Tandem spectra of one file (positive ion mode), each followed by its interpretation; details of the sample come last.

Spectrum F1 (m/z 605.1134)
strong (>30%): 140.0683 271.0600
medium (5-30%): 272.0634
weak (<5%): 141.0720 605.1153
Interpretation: C27H25O16+; most likely C27H25O16 as [M]+. No structure assigned. RT 2.5 min.
Assigned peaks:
  271.0600 C15H11O5+
  605.1153 C27H25O16+ (precursor)
Possible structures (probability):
  0.47 Pelargonidin 3-O-3'',6''-O-dimalonylglucoside, O=C(O)CC(=O)OCC1OC(Oc2cc3c(O)cc(O)cc3[o+]c2-c2ccc(O)cc2)C(O)C(OC(=O)CC(=O)O)C1O as [M]+
  0.03 Clerodendrin, O=C(O)C1OC(OC2C(Oc3cc(O)c4c(=O)cc(-c5ccc(O)cc5)oc4c3)OC(C(=O)O)C(O)C2O)C(O)C(O)C1O as [M+H-H2O]+
  0.50 something else

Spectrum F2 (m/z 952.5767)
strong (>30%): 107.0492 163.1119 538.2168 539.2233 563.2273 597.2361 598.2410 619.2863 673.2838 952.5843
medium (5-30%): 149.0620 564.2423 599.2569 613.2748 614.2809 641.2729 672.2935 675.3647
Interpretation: Low-mass fragments fit 163.1119 C11H15O+, 107.0492 C7H7O+. No confident formula. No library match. RT 6.8 min.

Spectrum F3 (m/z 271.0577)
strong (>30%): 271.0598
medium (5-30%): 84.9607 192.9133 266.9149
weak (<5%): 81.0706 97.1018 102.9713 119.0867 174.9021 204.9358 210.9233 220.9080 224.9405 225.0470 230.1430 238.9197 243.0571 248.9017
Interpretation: Likely inorganic or metal-containing ion. RT 3.7 min.

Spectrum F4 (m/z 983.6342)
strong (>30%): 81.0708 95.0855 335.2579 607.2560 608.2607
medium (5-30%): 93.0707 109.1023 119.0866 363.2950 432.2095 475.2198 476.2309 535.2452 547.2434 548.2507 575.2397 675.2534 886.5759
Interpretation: Low-mass fragments fit 95.0855 C7H11+. No confident formula. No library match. RT 6.2 min.

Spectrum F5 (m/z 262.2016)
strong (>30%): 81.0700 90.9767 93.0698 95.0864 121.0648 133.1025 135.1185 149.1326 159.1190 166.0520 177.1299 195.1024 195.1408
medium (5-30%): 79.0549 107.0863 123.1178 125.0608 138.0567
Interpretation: Composition C13H28NO4+; not identified further. RT 3.4 min.

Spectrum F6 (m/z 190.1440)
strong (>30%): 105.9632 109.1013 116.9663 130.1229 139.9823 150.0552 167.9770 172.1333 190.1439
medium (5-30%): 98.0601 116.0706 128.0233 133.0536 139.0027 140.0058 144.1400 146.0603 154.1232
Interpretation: C9H20NO3+; most likely C9H19NO3 as [M+H]+. No structure assigned. Some main peaks are unassigned, so the spectrum may be mixed. RT 0.5 min.

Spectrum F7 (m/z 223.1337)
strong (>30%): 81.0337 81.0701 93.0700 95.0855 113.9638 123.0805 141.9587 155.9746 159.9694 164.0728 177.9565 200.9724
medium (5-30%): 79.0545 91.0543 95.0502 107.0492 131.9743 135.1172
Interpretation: Composition C13H19O3+; not identified further. May be an in-source fragment. RT 4.0 min.

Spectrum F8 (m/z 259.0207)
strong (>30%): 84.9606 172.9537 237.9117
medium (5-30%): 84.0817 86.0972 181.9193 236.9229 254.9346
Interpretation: Likely inorganic or metal-containing ion. RT 1.4 min.

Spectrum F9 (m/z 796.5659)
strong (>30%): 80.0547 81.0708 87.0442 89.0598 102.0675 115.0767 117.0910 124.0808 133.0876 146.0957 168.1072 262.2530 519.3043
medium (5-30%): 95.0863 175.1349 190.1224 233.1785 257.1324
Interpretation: Low-mass fragments fit 117.0910 C6H13O2+, 95.0863 C7H11+, 89.0598 C4H9O2+, 87.0442 C4H7O2+. Often a marker: 89.0598 (polyethylene glycol unit); isomers are possible. No confident formula. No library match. RT 6.9 min.

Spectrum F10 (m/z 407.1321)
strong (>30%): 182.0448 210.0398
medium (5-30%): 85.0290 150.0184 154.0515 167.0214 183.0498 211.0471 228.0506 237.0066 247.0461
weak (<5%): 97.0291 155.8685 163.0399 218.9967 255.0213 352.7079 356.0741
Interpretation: C15H23N2O11+; most likely C15H19NO11 as [M+NH4]+. No structure assigned. RT 1.2 min.
Assigned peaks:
  85.0290 C4H5O2+
  150.0184 C7H4NO3+
  167.0214 C7H5NO4+•
  182.0448 C8H8NO4+
  210.0398 C9H8NO5+ loss of C6H15NO6
  211.0471 C9H9NO5+•
  228.0506 C9H10NO6+ loss of C6H13NO5
  247.0461 C9H11O8+ loss of C6H12N2O3
Possible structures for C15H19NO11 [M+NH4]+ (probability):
  0.45 COc1c(O)ccc2c1OC(OC1OC(CO)C(O)C(O)C1O)C(=O)N2O
  0.55 something else

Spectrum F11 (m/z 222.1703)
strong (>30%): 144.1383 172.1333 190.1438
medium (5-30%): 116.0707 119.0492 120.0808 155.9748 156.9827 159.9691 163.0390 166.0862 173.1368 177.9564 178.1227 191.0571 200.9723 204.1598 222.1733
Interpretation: Best ion formula, uncertain: C10H24NO4+. This ion alone may not settle the call. RT 1.0 min.
Assigned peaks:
  172.1333 C9H18NO2+ loss of CH6O2
  190.1438 C9H20NO3+ loss of CH4O
  204.1598 C10H22NO3+ loss of H2O

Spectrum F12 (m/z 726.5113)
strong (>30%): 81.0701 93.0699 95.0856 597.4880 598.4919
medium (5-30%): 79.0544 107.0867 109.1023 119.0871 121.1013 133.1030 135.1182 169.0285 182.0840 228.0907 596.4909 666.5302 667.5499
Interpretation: Tentatively CCC=CCC=CCC=CCCCCCCCC(=O)OC(COC(=O)CCCCCCCC=CCC=CCCCCC)COP(=O)(O)OC or a related isomer (C40H69O8P, [M+NH4]+). Likely class: Glycerophospholipids. RT 6.9 min.
Assigned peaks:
  79.0544 C6H7+
  81.0701 C6H9+
  93.0699 C7H9+
  95.0856 C7H11+
  121.1013 C9H13+
  228.0907 C11H17O3P+•
Possible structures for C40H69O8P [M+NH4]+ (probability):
  0.62 CCC=CCC=CCC=CCCCCCCCC(=O)OC(COC(=O)CCCCCCCC=CCC=CCCCCC)COP(=O)(O)OC
  0.04 CCC=CCC=CCC=CCCCCCCCCCC(=O)OC(COC(=O)CCCCCCCC=CCC=CCCC)COP(=O)(O)OC
  0.34 something else

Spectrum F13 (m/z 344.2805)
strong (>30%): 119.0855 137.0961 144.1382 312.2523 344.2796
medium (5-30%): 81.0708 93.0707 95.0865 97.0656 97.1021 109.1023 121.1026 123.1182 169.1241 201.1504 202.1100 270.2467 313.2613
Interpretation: Best ion formula, uncertain: C19H38NO4+. RT 3.9 min.
Assigned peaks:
  81.0708 C6H9+
  93.0707 C7H9+
  95.0865 C7H11+
  97.0656 C6H9O+
  97.1021 C7H13+
  119.0855 C9H11+
  137.0961 C9H13O+
  144.1382 C8H18NO+
  312.2523 C18H34NO3+ loss of CH4O
  344.2796 C19H38NO4+ (precursor)

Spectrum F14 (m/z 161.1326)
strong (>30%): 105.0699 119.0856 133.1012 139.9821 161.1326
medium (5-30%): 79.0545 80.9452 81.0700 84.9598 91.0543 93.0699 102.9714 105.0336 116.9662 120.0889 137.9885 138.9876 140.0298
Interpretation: Composition C12H17+; not identified further. RT 3.8 min.
Assigned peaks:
  79.0545 C6H7+ loss of C6H10
  81.0700 C6H9+ loss of C6H8
  91.0543 C7H7+ loss of C5H10
  93.0699 C7H9+ loss of C5H8
  105.0699 C8H9+ loss of C4H8
  119.0856 C9H11+ loss of C3H6
  133.1012 C10H13+ loss of C2H4
  161.1326 C12H17+ (precursor)

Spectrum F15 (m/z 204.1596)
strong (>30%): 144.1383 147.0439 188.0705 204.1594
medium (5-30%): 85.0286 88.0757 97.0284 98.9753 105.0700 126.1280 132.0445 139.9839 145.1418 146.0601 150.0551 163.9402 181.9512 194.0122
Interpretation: C10H22NO3+; most likely C10H21NO3 as [M+H]+. No structure assigned. RT 1.2 min.

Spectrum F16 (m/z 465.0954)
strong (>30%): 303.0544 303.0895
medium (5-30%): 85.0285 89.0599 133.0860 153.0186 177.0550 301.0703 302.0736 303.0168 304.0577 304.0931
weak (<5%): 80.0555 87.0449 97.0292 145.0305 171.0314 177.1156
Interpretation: Low-mass fragments fit 133.0860 C6H13O3+, 89.0599 C4H9O2+, 85.0285 C4H5O2+. Often a marker: 89.0599 (polyethylene glycol unit); isomers are possible. Ranked ion formulas (unconfirmed): C20H21N2O9S+ 0.12. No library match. RT 2.8 min.

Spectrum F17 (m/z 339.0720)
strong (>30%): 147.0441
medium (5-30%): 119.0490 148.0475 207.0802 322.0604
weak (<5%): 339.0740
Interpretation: C15H15O9+; most likely C15H14O9 as [M+H]+. No structure assigned. RT 1.0 min.
Assigned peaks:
  119.0490 C8H7O+
  147.0441 C9H7O2+ loss of C6H8O7
  339.0740 C15H15O9+ (precursor)
Possible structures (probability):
  0.08 2-O-acetyl-trans-coutaric acid, CC(=O)OC(C(=O)O)C(OC(=O)C=Cc1ccc(O)cc1)C(=O)O as [M+H]+
  0.04 Coumaroyl + C6H9O8, O=C(C=Cc1ccc(O)cc1)OC(C(=O)O)C(O)C(O)C(O)C(=O)O as [M+H-H2O]+
  0.88 something else

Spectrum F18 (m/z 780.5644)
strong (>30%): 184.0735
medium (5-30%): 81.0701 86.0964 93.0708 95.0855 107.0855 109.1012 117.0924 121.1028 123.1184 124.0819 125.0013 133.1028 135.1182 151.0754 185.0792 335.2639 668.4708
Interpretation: Low-mass fragments fit 109.1012 C8H13+, 107.0855 C8H11+, 95.0855 C7H11+, 86.0964 C5H12N+, 81.0701 C6H9+. No confident formula. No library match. RT 6.3 min.

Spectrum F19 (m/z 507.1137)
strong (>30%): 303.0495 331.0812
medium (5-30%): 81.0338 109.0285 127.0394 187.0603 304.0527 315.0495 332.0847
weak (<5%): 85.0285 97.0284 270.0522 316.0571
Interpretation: Tentatively Quercetin-3-O-glucosyl-6''-acetate, CC(=O)OCC1OC(Oc2c(-c3ccc(O)c(O)c3)oc3cc(O)cc(O)c3c2=O)C(O)C(O)C1O or a related isomer (C23H22O13, [M+H]+). Likely class: Flavonoids. RT 2.8 min.
Assigned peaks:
  81.0338 C5H5O+
  109.0285 C6H5O2+
  127.0394 C6H7O3+
  187.0603 C8H11O5+
  303.0495 C15H11O7+
  315.0495 C16H11O7+ loss of C7H12O6
  331.0812 C17H15O7+ loss of C6H8O6

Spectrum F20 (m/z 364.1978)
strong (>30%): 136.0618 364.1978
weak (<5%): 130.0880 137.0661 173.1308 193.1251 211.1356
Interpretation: Best ion formula, uncertain: C17H26N5O4+. RT 2.4 min.
Assigned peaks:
  136.0618 C5H6N5+
  364.1978 C17H26N5O4+ (precursor)

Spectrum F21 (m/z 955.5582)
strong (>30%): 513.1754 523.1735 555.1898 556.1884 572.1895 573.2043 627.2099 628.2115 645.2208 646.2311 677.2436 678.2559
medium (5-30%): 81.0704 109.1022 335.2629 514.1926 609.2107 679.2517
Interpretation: Low-mass fragments fit 81.0704 C6H9+. No confident formula. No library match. RT 6.7 min.

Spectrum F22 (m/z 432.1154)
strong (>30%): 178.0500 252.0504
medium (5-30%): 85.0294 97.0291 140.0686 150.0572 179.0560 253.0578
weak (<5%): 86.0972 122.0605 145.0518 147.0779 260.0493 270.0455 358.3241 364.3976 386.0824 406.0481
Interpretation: C17H22NO12+; most likely C17H21NO12 as [M+H]+. No structure assigned. Likely class: Organooxygen compounds. RT 0.6 min.
Assigned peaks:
  85.0294 C4H5O2+
  97.0291 C5H5O2+
  122.0605 C7H8NO+
  178.0500 C9H8NO3+
  252.0504 C11H10NO6+ loss of C6H12O6
  253.0578 C11H11NO6+•
  270.0455 C7H12NO10+ loss of C10H10O2

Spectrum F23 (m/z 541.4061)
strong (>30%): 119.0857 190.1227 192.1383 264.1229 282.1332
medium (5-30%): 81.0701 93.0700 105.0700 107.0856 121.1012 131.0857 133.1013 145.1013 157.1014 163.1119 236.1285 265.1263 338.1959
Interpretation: Low-mass fragments fit 163.1119 C11H15O+, 157.1014 C12H13+, 145.1013 C11H13+, 133.1013 C10H13+, 131.0857 C10H11+, 121.1012 C9H13+, 119.0857 C9H11+, 107.0856 C8H11+, 105.0700 C8H9+, 93.0700 C7H9+, 81.0701 C6H9+. No confident formula. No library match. RT 5.8 min.

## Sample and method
Organism: Zea mays with Bacillus subtilis
Acquired on: Q-Exactive
Study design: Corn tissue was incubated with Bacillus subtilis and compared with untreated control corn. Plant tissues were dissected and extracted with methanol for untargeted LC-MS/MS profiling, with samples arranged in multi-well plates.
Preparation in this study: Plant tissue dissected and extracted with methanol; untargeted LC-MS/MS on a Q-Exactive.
Material: corn plant tissue
Treatment: Bacillus subtilis inoculation
Extract: methanol
Data set: Corn-Bacillus Interaction V
